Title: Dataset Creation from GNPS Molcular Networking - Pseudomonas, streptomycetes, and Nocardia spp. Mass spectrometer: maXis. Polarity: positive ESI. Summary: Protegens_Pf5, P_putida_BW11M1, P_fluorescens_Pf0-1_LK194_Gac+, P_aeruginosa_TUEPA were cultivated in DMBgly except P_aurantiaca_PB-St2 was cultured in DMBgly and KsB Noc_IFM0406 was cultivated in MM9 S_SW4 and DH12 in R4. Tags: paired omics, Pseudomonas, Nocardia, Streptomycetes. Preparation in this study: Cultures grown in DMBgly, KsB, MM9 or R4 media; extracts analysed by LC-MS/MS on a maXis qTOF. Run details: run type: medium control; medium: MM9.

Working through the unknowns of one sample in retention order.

{"Title": "F1", "PrecursorMz": 504.2508, "RtSeconds": 673, "peaks": [[70.065, 94, "C4H8N+"], [72.081, 781, "C4H10N+"], [73.084, 44], [86.096, 139, "C5H12N+"], [120.081, 55, "C8H10N+"], [132.102, 57, "C6H14NO2+"], [185.165, 53, "C10H21N2O+"], [229.155, 104, "C11H21N2O3+"], [231.113, 392, "C13H15N2O2+"], [231.171, 871, "C11H23N2O3+"], [232.115, 65], [232.174, 101], [233.129, 81, "C13H17N2O2+"], [244.130, 237, "C10H18N3O4+"], [259.108, 1000, "C14H15N2O3+"], [260.112, 121], [276.135, 94, "C14H18N3O3+"], [277.119, 49, "C14H17N2O4+"]]}
Annotation: Best ion formula, uncertain: C24H34N5O7+.

{"Title": "F2", "PrecursorMz": 263.1453, "RtSeconds": 675, "peaks": [[70.065, 142, "C4H8N+ (loss of C7H15NO3S)"], [86.096, 1000, "C5H12N+ (loss of C6H11NO3S)"], [87.100, 62], [104.053, 80, "C4H10NS+ (loss of C7H13NO3)"], [120.081, 667, "C8H10N+ (loss of C3H13NO3S)"], [133.064, 88], [144.081, 46, "C10H10N+ (loss of CH13NO3S)"], [150.059, 68, "C5H12NO2S+ (loss of C6H11NO)"], [237.114, 51]]}
Annotation: Likely Leu-met, CSCCC(NC(=O)C(N)CC(C)C)C(=O)O or a close isomer (C11H22N2O3S, [M+H]+).
Structure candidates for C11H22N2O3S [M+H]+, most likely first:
  Leu-met, CSCCC(NC(=O)C(N)CC(C)C)C(=O)O: 18%
  H-Ile-Met-OH, CCC(C)C(N)C(=O)NC(CCSC)C(=O)O: 10%
  something else: 72%

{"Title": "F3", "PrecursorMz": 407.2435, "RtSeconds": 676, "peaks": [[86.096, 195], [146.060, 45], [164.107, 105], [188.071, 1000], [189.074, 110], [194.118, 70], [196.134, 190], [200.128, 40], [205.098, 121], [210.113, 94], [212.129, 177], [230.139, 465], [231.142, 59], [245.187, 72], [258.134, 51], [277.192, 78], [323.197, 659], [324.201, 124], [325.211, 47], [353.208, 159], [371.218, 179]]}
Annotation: Mass differences fit 2 H2O to 371.218, 3 H2O to 353.208. By mass alone: 164.107 C10H14NO+, 86.096 C5H12N+. Possible markers: 86.096 (leucine or isoleucine immonium).

{"Title": "F4", "PrecursorMz": 242.1522, "RtSeconds": 683, "peaks": [[84.044, 411, "C4H6NO+ (loss of C7H14N2O2)"], [86.096, 1000, "C5H12N+ (loss of C6H8N2O3)"], [87.100, 63], [129.066, 41, "C5H9N2O2+ (loss of C6H11NO)"], [197.129, 463, "C10H17N2O2+ (loss of CH3NO)"], [198.132, 47], [225.124, 64, "C11H17N2O3+ (loss of NH3)"]]}
Annotation: Tentatively CC(C)CC1NC(=O)C(CCC(N)=O)NC1=O or a related isomer (C11H19N3O3, [M+H]+). Likely class: Carboxylic acids and derivatives.
Structure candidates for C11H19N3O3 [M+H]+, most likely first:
  CC(C)CC1NC(=O)C(CCC(N)=O)NC1=O: 63%
  something else: 37%

{"Title": "F5", "PrecursorMz": 328.2262, "RtSeconds": 684, "peaks": [[70.065, 139, "C4H8N+"], [72.081, 488, "C4H10N+"], [86.096, 1000, "C5H12N+"], [87.100, 51], [116.071, 759, "C5H10NO2+"], [117.074, 42], [185.165, 515, "C10H21N2O+ (loss of C6H9NO3)"], [186.168, 66], [187.145, 75, "C9H19N2O2+ (loss of C7H11NO2)"], [188.071, 313], [213.160, 52, "C11H21N2O2+ (loss of C5H9NO2)"]]}
Annotation: Tentatively Leu-Val-Pro, CC(C)CC(N)C(=O)NC(C(=O)N1CCCC1C(=O)O)C(C)C or a related isomer (C16H29N3O4, [M+H]+).
Structure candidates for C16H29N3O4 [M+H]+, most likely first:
  Ile-Val-Pro, CCC(C)C(N)C(=O)NC(C(=O)N1CCCC1C(=O)O)C(C)C: 10%
  Val-Ile-Pro, CCC(C)C(NC(=O)C(N)C(C)C)C(=O)N1CCCC1C(=O)O: 8%
  Leu-Val-Pro, CC(C)CC(N)C(=O)NC(C(=O)N1CCCC1C(=O)O)C(C)C: 6%
  Val-Leu-Pro, CC(C)CC(NC(=O)C(N)C(C)C)C(=O)N1CCCC1C(=O)O: 4%
  something else: 72%

{"Title": "F6", "PrecursorMz": 446.2445, "RtSeconds": 684, "peaks": [[146.060, 47, "C9H8NO+"], [188.071, 1000, "C11H10NO2+"], [189.074, 132], [197.129, 131, "C10H17N2O2+"], [205.098, 143, "C11H13N2O2+"], [225.124, 291, "C11H17N2O3+"]]}
Annotation: Ion C22H32N5O5+, likely [M+H]+ of C22H31N5O5; structure open.
Structure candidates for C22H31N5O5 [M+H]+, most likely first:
  CC(C)CC(NC(=O)C(N)CCC(N)=O)C(=O)NC(Cc1c[nH]c2ccccc12)C(=O)O: 25%
  CCC(C)C(NC(=O)C(N)CCC(N)=O)C(=O)NC(Cc1c[nH]c2ccccc12)C(=O)O: 6%
  CC(C)CC(N)C(=O)NC(CCC(N)=O)C(=O)NC(Cc1c[nH]c2ccccc12)C(=O)O: 5%
  something else: 64%

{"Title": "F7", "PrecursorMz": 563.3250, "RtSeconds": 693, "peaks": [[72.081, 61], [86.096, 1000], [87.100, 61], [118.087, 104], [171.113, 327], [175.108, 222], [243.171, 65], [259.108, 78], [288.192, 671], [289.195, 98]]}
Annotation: Candidate ion formulas, none certain: C27H43N6O7+, score 0.12. By mass alone: 171.113 C8H15N2O2+, 118.087 C5H12NO2+, 86.096 C5H12N+, 72.081 C4H10N+. Possible markers: 86.096 (leucine or isoleucine immonium).

{"Title": "F8", "PrecursorMz": 171.1148, "RtSeconds": 694, "peaks": [[58.065, 46, "C3H8N+ (loss of C5H7NO2)"], [60.044, 56, "C2H6NO+ (loss of C6H9NO)"], [69.070, 378, "C5H9+ (loss of C3H6N2O2)"], [70.066, 52, "C4H8N+ (loss of C4H7NO2)"], [72.080, 55, "C4H10N+ (loss of C4H5NO2)"], [79.053, 65], [81.069, 42, "C6H9+ (loss of C2H6N2O2)"], [84.961, 66], [86.018, 44], [86.096, 1000, "C5H12N+ (loss of C3H3NO2)"], [88.014, 196], [88.981, 54], [97.065, 143, "C6H9O+ (loss of C2H6N2O)"], [98.060, 42, "C5H8NO+ (loss of C3H7NO)"], [98.097, 157, "C6H12N+ (loss of C2H3NO2)"], [99.003, 56], [104.008, 116], [114.092, 100, "C6H12NO+ (loss of C2H3NO)"], [115.055, 66], [122.019, 175], [132.004, 46], [150.015, 51]]}
Annotation: Best ion formula, uncertain: C8H15N2O2+. Likely class: Carboxylic acids and derivatives.
